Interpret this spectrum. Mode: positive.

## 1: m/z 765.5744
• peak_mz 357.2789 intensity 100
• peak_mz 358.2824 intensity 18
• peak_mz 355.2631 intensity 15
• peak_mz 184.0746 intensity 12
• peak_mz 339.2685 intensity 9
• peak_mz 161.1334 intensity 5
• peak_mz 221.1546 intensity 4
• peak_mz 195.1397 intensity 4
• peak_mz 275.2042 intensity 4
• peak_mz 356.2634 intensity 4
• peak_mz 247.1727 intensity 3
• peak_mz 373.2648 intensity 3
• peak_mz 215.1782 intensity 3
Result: Ion formula probably C48H77O7+. This scan alone may not settle the call. Eluted at 13.3 min.
Fragment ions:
- 161.1334 C12H17+
- 195.1397 C12H19O2+
- 221.1546 C14H21O2+
- 339.2685 C24H35O+
- 355.2631 C24H35O2+
- 357.2789 C24H37O2+
Structure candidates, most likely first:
- CC(CCC(=O)OC1CCC2(C)C(C1)CC(O)C1C2CCC2(C)C(C(C)CCC(=O)O)CCC12)C1CCC2C3C(=O)CC4CC(O)CCC4(C)C3CCC12C as [M+H]+, p=0.16
- CC(CCC(=O)O)C1CCC2C3C(O)CC4CC(OC(=O)CCC(C)C5CCC6C7C(O)CC8CC(O)CCC8(C)C7CC(O)C56C)CCC4(C)C3CCC12C as [M+H-H2O]+, p=0.06
- other, p=0.78

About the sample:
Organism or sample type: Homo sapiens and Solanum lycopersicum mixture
Instrument: maXis
Sample metadata: material: mixture of human serum (NIST SRM 1950), human fecal extracts and tomato seedling extract; serum percent: 0; extract: 70/30 methanol/water, SPE Oasis HLB
Title: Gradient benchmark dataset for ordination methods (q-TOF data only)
